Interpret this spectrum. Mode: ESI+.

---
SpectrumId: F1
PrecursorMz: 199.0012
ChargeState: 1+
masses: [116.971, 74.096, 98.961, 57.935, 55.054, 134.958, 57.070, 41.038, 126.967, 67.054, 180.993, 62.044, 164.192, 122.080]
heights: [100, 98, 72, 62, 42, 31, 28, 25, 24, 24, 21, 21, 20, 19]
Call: Reads as inorganic or metal-containing ion. RT 12.9 min. Energy setting: 35.

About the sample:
Species: Homo sapiens
Acquired on: Thermo Orbitrap Fusion Lumos Tribrid
Treatment: CD19 CAR T cell therapy
Time: day 28 after CAR T infusion
Material: bone marrow serum
Clinical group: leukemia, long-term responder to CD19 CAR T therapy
Method: HILIC positive
Sample metadata: outcome: Long-term responders
Title: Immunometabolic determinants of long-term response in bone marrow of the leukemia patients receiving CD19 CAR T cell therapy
